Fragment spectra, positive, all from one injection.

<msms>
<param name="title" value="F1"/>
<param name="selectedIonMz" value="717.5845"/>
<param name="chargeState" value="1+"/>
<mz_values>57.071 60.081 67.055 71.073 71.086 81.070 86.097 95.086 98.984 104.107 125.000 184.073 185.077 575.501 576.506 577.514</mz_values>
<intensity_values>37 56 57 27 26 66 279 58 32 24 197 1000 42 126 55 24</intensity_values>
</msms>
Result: Tentatively the lipid SM 35:1;O2 (C40H82N2O6P, [M]+). Estimated probability 0.53. Elutes at 3.8 min.
Assigned peaks: 60.081 = C3H10N+ | 67.055 = C5H7+ | 81.070 = C6H9+ | 86.097 = C5H12N+ | 95.086 = C7H11+ | 125.000 = C2H6O4P+ | 184.073 = C5H15NO4P+

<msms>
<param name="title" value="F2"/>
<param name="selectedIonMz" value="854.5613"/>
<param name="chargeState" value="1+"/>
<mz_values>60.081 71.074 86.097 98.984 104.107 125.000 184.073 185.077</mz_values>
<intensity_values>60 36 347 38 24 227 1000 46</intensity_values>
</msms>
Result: Best ion formula, uncertain: C48H82NNaO8P+. This ion alone may not settle the call. Estimated probability 0.58. Elutes at 3.8 min.
Assigned peaks: 60.081 = C3H10N+ | 86.097 = C5H12N+

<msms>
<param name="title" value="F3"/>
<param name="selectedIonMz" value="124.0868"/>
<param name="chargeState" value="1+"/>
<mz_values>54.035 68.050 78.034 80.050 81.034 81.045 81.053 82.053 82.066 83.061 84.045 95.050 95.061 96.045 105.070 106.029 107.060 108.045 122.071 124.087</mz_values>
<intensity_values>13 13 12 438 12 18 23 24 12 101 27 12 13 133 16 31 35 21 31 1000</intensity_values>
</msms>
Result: Ion C6H10N3+, likely [M+H]+ of C6H9N3; structure open. Estimated probability 0.87. Elutes at 3.8 min.
Assigned peaks: 80.050 = C5H6N+ (CH4N2 lost) | 81.045 = C4H5N2+ (C2H5N lost) | 83.061 = C4H7N2+ (C2H3N lost) | 107.060 = C6H7N2+ (NH3 lost) | 124.087 = C6H10N3+ precursor
Candidates for C6H9N3 [M+H]+, with the chance of each: 2-amino-4,6-dimethylpyrimidine, Cc1cc(C)nc(N)n1 (0.30) | 2,5-dimethylpyrimidin-4-amine, Cc1ncc(C)c(N)n1 (0.06) | benzene-1,3,5-triamine, Nc1cc(N)cc(N)c1 (0.04) | something else (0.60)

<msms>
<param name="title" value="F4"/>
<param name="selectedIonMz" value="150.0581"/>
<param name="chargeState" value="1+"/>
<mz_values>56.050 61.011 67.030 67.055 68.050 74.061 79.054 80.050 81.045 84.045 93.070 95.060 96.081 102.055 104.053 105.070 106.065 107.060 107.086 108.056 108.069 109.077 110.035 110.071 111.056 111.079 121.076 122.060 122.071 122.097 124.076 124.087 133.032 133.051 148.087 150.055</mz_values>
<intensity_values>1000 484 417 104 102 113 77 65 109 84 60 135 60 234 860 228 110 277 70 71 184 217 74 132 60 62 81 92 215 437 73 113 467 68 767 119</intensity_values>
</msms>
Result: Likely Methionine, CSCCC(N)C(=O)O (C5H11NO2S, [M+H]+). Class: Carboxylic acids and derivatives. Estimated probability 0.78. Elutes at 3.8 min.
Assigned peaks: 56.050 = C3H6N+ (C2H6O2S lost) | 61.011 = C2H5S+ (C3H7NO2 lost) | 67.055 = C5H7+ (H5NO2S lost) | 68.050 = C4H6N+ (CH6O2S lost) | 74.061 = C3H8NO+ (C2H4OS lost) | 80.050 = C5H6N+ (H6O2S lost) | 84.045 = C4H6NO+ (CH6OS lost) | 102.055 = C4H8NO2+ (CH4S lost) | 104.053 = C4H10NS+ (CH2O2 lost) | 133.032 = C5H9O2S+ (NH3 lost)
Candidates for C5H11NO2S [M+H]+, with the chance of each: Methionine, CSCCC(N)C(=O)O (0.78) | something else (0.22)

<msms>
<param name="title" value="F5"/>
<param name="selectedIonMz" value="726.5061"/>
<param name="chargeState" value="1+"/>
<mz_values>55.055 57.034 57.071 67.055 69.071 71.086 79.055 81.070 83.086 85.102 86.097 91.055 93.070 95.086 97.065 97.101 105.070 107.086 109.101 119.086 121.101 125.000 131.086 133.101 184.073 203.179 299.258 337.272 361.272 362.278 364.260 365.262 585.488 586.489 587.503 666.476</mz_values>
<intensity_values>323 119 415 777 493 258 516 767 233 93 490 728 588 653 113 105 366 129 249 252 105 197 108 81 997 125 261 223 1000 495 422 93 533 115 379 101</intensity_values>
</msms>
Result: Losses from the precursor: C2H8NO4P to 585.488. By mass alone: 133.101 C10H13+, 131.086 C10H11+, 121.101 C9H13+, 119.086 C9H11+, 109.101 C8H13+, 107.086 C8H11+, 105.070 C8H9+, 97.101 C7H13+, 97.065 C6H9O+, 95.086 C7H11+, 93.070 C7H9+, 91.055 C7H7+, 86.097 C5H12N+, 85.102 C6H13+, 83.086 C6H11+, 81.070 C6H9+, 79.055 C6H7+, 71.086 C5H11+, 69.071 C5H9+, 67.055 C5H7+, 57.071 C4H9+, 57.034 C3H5O+, 55.055 C4H7+. Often a marker: 91.055 (benzyl or tropylium); isomers are possible. No confident formula. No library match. Elutes at 3.8 min.

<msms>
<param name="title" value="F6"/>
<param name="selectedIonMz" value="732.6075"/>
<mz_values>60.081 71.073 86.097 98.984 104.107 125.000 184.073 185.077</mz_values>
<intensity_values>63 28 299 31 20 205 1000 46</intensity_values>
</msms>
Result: Best ion formula, uncertain: C41H84N2O6P+. What was isolated is the M+1 isotope of that ion. Estimated probability 0.88. Elutes at 3.9 min.

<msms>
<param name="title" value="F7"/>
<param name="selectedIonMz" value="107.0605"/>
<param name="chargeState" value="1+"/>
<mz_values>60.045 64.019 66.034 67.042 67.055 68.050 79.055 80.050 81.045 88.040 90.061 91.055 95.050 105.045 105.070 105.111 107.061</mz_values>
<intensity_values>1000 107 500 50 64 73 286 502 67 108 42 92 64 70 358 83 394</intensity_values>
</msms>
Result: Composition C6H7N2+; not identified further. May be an in-source fragment. Elutes at 3.9 min.

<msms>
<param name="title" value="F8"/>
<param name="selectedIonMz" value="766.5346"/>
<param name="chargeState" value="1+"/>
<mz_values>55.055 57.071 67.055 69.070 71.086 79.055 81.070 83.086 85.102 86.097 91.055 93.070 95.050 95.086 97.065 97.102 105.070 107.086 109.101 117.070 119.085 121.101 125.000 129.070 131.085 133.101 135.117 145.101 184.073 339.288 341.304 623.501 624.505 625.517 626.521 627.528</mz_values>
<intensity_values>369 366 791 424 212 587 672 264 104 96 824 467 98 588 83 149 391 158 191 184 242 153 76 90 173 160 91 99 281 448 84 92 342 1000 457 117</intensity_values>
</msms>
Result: Composition C43H77NO8P+; not identified further. Estimated probability 0.99. Elutes at 4.0 min.
Assigned peaks: 55.055 = C4H7+ | 57.071 = C4H9+ | 67.055 = C5H7+ | 69.070 = C5H9+ | 71.086 = C5H11+ | 79.055 = C6H7+ | 81.070 = C6H9+ | 83.086 = C6H11+ | 85.102 = C6H13+ | 86.097 = C5H12N+ | 91.055 = C7H7+ | 93.070 = C7H9+ | 95.050 = C6H7O+ | 95.086 = C7H11+ | 97.065 = C6H9O+ | 97.102 = C7H13+ | 105.070 = C8H9+ | 107.086 = C8H11+ | 109.101 = C8H13+ | 117.070 = C9H9+ | 119.085 = C9H11+ | 121.101 = C9H13+ | 125.000 = C2H6O4P+ | 129.070 = C10H9+ | 131.085 = C10H11+ | 133.101 = C10H13+ | 135.117 = C10H15+ | 145.101 = C11H13+ | 184.073 = C5H15NO4P+ | 339.288 = C21H39O3+ | 623.501 = C34H72O7P+

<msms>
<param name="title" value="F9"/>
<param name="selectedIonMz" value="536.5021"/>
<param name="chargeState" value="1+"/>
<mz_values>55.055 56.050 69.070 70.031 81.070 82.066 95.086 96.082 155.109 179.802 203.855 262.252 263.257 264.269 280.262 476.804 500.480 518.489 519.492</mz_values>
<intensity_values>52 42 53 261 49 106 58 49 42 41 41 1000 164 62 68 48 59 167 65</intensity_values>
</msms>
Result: Ion C34H66NO3+, likely [M+H]+ of C34H65NO3; structure open. Class: Sphingolipids. Estimated probability 0.98. Elutes at 4.0 min.
Assigned peaks: 55.055 = C4H7+ | 56.050 = C3H6N+ | 69.070 = C5H9+ | 81.070 = C6H9+ | 82.066 = C5H8N+ | 95.086 = C7H11+ | 96.082 = C6H10N+ | 262.252 = C18H32N+ | 264.269 = C18H34N+

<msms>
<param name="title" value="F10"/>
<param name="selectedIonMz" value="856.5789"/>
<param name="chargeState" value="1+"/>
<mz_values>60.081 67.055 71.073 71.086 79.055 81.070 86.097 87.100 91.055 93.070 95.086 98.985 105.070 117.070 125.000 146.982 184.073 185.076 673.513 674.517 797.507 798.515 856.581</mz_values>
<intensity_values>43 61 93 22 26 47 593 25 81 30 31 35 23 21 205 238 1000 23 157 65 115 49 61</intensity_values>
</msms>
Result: Best ion formula, uncertain: C48H84NNaO8P+. This ion alone may not settle the call. Estimated probability 0.82. Elutes at 4.0 min.
Assigned peaks: 60.081 = C3H10N+ | 67.055 = C5H7+ | 81.070 = C6H9+ | 86.097 = C5H12N+ | 91.055 = C7H7+ | 146.982 = C2H5NaO4P+ | 856.581 = C48H84NNaO8P+ precursor

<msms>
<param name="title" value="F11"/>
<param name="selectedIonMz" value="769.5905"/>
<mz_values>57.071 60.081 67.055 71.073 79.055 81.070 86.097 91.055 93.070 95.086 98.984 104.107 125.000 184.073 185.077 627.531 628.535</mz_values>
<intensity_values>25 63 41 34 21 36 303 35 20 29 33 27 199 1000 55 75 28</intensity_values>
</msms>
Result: Likely the lipid PC O-36:4 (C44H82NO7P, [M+H]+). What was isolated is the M+1 isotope of that ion. Estimated probability 0.72. Elutes at 4.0 min.

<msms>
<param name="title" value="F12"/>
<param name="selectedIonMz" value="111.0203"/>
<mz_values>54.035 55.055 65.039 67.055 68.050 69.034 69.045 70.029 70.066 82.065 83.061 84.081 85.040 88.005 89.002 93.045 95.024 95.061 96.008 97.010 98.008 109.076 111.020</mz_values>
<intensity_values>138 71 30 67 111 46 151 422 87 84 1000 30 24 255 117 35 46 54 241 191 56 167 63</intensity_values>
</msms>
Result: By mass alone: 96.008 C4H2NO2+. No confident formula. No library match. Elutes at 4.0 min.

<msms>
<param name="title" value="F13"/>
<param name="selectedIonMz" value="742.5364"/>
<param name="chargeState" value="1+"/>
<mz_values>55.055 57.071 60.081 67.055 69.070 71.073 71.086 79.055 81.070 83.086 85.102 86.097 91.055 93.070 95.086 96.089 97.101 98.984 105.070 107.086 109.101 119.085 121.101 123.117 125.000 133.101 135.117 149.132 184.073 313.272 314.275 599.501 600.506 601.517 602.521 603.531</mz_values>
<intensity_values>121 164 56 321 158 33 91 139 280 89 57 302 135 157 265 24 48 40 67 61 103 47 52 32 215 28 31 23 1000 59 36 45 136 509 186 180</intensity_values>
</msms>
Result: Composition C41H77NO8P+; not identified further. Class: Glycerophospholipids. A better scan would help confirm this. Estimated probability 0.97. Elutes at 4.1 min.
Assigned peaks: 55.055 = C4H7+ | 57.071 = C4H9+ | 60.081 = C3H10N+ | 67.055 = C5H7+ | 69.070 = C5H9+ | 71.086 = C5H11+ | 79.055 = C6H7+ | 81.070 = C6H9+ | 83.086 = C6H11+ | 85.102 = C6H13+ | 86.097 = C5H12N+ | 91.055 = C7H7+ | 93.070 = C7H9+ | 95.086 = C7H11+ | 97.101 = C7H13+ | 98.984 = H4O4P+ | 105.070 = C8H9+ | 107.086 = C8H11+ | 109.101 = C8H13+ | 119.085 = C9H11+ | 121.101 = C9H13+ | 125.000 = C2H6O4P+ | 184.073 = C5H15NO4P+

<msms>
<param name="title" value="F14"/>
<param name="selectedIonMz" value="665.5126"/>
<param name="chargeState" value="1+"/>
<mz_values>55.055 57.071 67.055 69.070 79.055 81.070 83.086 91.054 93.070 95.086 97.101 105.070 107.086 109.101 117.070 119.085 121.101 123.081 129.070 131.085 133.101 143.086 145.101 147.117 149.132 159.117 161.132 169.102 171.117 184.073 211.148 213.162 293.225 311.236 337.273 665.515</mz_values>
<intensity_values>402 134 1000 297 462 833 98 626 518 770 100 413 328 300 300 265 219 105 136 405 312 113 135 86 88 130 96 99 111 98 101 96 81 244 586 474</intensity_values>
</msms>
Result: Ion C43H69O5+, likely [M+H]+ of C43H68O5; structure open. Estimated probability 0.80. Elutes at 4.3 min.
Assigned peaks: 55.055 = C4H7+ | 57.071 = C4H9+ | 67.055 = C5H7+ | 69.070 = C5H9+ | 79.055 = C6H7+ | 81.070 = C6H9+ | 83.086 = C6H11+ | 91.054 = C7H7+ | 93.070 = C7H9+ | 95.086 = C7H11+ | 97.101 = C7H13+ | 105.070 = C8H9+ | 107.086 = C8H11+ | 109.101 = C8H13+ | 117.070 = C9H9+ | 119.085 = C9H11+ | 121.101 = C9H13+ | 123.081 = C8H11O+ | 129.070 = C10H9+ | 131.085 = C10H11+ | 133.101 = C10H13+ | 143.086 = C11H11+ | 145.101 = C11H13+ | 147.117 = C11H15+ | 149.132 = C11H17+ | 159.117 = C12H15+ | 169.102 = C13H13+ | 171.117 = C13H15+ | 211.148 = C16H19+ | 311.236 = C22H31O+ | 337.273 = C21H37O3+ | 665.515 = C43H69O5+ precursor

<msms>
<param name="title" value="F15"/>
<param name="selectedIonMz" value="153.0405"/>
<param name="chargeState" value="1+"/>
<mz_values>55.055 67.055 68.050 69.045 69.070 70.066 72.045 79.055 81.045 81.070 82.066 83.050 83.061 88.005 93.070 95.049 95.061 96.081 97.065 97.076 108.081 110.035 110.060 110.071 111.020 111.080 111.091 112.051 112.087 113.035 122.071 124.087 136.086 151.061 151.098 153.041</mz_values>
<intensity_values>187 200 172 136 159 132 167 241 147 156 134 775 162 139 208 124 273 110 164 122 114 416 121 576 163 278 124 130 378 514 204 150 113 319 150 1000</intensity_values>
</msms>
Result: Losses from the precursor: HNCO to 110.035. By mass alone: 110.035 C4H4N3O+, 95.049 C6H7O+, 83.050 C5H7O+, 82.066 C5H8N+, 81.045 C4H5N2+, 69.045 C3H5N2+. No confident formula. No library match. Elutes at 4.8 min.

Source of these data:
Sample origin: Mus musculus
Mass spectrometer: Q Exactive Plus
Treatment: infected, vehicle (water)
Material: liver
Strain: C3H/HeJ
Time: 17 days after infection
Health: acute Chagas disease
Method: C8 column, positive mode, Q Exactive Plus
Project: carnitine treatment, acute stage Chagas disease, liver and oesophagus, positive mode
